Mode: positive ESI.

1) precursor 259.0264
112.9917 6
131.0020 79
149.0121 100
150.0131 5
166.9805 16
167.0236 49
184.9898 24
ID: Likely metal adduct ion. Estimated probability 0.82. Eluted at 399 s.

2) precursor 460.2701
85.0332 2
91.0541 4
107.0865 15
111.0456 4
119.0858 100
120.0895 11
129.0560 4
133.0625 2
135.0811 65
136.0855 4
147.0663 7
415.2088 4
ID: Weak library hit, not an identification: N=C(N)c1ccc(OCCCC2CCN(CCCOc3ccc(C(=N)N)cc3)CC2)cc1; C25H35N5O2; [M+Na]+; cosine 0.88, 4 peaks. No confident formula. Low-mass fragments fit 135.0811 C9H11O+, 119.0858 C9H11+, 107.0865 C8H11+. Eluted at 380 s.

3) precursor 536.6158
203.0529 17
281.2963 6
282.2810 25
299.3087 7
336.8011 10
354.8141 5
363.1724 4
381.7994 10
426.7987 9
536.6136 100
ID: Ion formula probably C37H78N+. Eluted at 628 s.

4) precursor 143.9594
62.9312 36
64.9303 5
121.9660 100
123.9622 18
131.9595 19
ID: Likely inorganic or metal-containing ion. Estimated probability 0.80. Eluted at 706 s.

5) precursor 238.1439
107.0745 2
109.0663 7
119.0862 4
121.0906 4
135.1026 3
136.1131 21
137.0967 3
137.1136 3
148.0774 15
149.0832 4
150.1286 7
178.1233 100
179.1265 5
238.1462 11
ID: C13H20NO3+; most likely C13H19NO3 as [M+H]+. No structure assigned. Estimated probability 0.86. Eluted at 324 s.
Peaks: 238.1462: precursor; 178.1233: C11H16NO+; 150.1286: C10H16N+; 136.1131: C9H14N+

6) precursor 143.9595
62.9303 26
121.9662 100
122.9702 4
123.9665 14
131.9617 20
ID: Likely inorganic or metal-containing ion. Estimated probability 0.80. Eluted at 702 s.

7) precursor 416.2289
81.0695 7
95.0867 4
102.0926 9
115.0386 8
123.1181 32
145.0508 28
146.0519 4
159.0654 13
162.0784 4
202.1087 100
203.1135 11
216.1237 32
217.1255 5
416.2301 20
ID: C20H34NO8+; most likely C20H33NO8 as [M+H]+. No structure assigned. A better scan would help confirm this. Estimated probability 0.88. Eluted at 208 s.
Peaks: 416.2301: precursor; 216.1237: C10H18NO4+; 202.1087: C9H16NO4+; 159.0654: C7H11O4+; 115.0386: C5H7O3+; 81.0695: C6H9+

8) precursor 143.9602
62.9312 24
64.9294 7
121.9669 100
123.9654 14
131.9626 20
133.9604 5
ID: Likely inorganic or metal-containing ion. Estimated probability 0.80. Eluted at 708 s.

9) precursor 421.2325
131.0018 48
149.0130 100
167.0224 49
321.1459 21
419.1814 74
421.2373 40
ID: Likely Tri(butoxyethyl)phosphate, CCCCOCCOP(=O)(OCCOCCCC)OCCOCCCC (C18H39O7P, [M+Na]+). A better scan would help confirm this. Estimated probability 0.85. Eluted at 442 s.
Candidates for C18H39O7P [M+Na]+, with the chance of each: Tri(butoxyethyl)phosphate, CCCCOCCOP(=O)(OCCOCCCC)OCCOCCCC (0.85); something else (0.15)

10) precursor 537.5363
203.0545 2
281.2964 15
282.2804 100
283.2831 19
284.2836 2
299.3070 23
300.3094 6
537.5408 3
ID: [M+H]+ of C34H68N2O2; a weak lead is N-[2-(hexadecanoylamino)ethyl]hexadecanamide, CCCCCCCCCCCCCCCC(=O)NCCNC(=O)CCCCCCCCCCCCCCC or something close to it. Class: Fatty Acyls. Estimated probability 0.68. Eluted at 718 s.
Peaks: 537.5408: precursor; 299.3070: C18H39N2O+; 282.2804: C18H36NO+; 281.2964: C18H37N2+
Candidates for C34H68N2O2 [M+H]+, with the chance of each: N-[2-(hexadecanoylamino)ethyl]hexadecanamide, CCCCCCCCCCCCCCCC(=O)NCCNC(=O)CCCCCCCCCCCCCCC (0.68); something else (0.32)

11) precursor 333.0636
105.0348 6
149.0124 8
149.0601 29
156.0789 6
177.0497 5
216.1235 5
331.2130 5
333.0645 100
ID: Likely Sulfadimethoxine, COc1cc(NS(=O)(=O)c2ccc(N)cc2)nc(OC)n1 (C12H14N4O4S, [M+Na]+). This ion alone may not settle the call. Estimated probability 0.74. Eluted at 262 s.
Peaks: 333.0645: precursor; 177.0497: C6H8N3NaO2+•; 156.0789: C9H11NNa+; 149.0601: C9H9O2+

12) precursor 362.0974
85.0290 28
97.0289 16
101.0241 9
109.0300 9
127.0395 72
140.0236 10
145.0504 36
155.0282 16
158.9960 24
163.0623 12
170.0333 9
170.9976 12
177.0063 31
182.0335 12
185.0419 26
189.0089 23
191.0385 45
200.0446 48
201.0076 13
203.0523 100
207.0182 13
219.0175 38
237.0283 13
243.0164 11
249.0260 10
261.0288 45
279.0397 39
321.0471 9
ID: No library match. No confident formula. Mass differences fit C6H10O5 to 200.0446, C6H12O6 to 182.0335. Low-mass fragments fit 127.0395 C6H7O3+, 101.0241 C4H5O3+, 97.0289 C5H5O2+, 85.0290 C4H5O2+. Eluted at 22 s.

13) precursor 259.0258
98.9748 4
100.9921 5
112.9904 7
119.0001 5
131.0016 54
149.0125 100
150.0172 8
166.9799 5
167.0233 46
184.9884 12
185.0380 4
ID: Likely metal adduct ion. Estimated probability 0.82. Eluted at 428 s.

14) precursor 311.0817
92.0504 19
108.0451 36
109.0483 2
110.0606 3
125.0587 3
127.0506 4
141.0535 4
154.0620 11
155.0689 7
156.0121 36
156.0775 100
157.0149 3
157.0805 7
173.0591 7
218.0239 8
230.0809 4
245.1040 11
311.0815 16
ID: Likely Sulfadimethoxine, COc1cc(NS(=O)(=O)c2ccc(N)cc2)nc(OC)n1 (C12H14N4O4S, [M+H]+). Estimated probability 0.79. Eluted at 264 s.
Peaks: 311.0815: precursor; 245.1040: C12H13N4O2+; 218.0239: C6H8N3O4S+ from *S(=O)(=O)Nc1cc(OC)nc(OC)n1; 156.0775: C6H10N3O2+ from *Nc1cc(OC)nc(OC)n1; 156.0121: C6H6NO2S+ from *S(=O)(=O)c1ccc(N)cc1; 154.0620: C6H8N3O2+ from *Nc1cc(OC)nc(OC)n1; 108.0451: C6H6NO+; 92.0504: C6H6N+ from *c1ccc(N)cc1
Candidates for C12H14N4O4S [M+H]+, with the chance of each: Sulfadimethoxine, COc1cc(NS(=O)(=O)c2ccc(N)cc2)nc(OC)n1 (0.79); sulphamoprine, COc1cc(OC)nc(NS(=O)(=O)c2ccc(N)cc2)n1 (0.09); Sulfadoxine, COc1ncnc(NS(=O)(=O)c2ccc(N)cc2)c1OC (0.05); something else (0.07)

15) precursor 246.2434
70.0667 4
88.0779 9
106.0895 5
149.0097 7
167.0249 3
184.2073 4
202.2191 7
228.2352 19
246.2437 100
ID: The ion is C14H32NO2+. A better scan would help confirm this. Eluted at 303 s.

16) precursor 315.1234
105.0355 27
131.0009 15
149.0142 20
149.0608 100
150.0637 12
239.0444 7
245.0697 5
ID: The ion is C18H19O5+. A better scan would help confirm this. Eluted at 242 s.

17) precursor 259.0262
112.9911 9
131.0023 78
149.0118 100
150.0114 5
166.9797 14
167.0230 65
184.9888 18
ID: Likely metal adduct ion. Estimated probability 0.82. Eluted at 308 s.

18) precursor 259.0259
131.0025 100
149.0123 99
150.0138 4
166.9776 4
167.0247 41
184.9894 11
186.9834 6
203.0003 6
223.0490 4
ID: Likely metal adduct ion. Estimated probability 0.82. Eluted at 459 s.

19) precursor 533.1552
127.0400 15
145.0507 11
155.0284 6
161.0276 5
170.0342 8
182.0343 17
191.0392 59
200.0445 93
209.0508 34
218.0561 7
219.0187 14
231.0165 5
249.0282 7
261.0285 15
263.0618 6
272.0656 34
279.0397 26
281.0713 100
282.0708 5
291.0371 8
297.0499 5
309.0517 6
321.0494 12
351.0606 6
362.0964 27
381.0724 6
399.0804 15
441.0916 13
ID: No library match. No confident formula. Mass differences fit C12H20O10 to 209.0508. Low-mass fragments fit 127.0400 C6H7O3+. Eluted at 21 s.

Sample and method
Source given for the study: food metagenome
MS platform: maXis
Preparation in this study: Food samples extracted following Global FoodOmics protocol; analysed by untargeted LC-MS/MS on a maXis qTOF instrument; injection volume and dilution vary.
This injection: material: vodka; method: dilution 1x
Title: GFOP - subsets - Qemistree
Tags: food, global foodomics
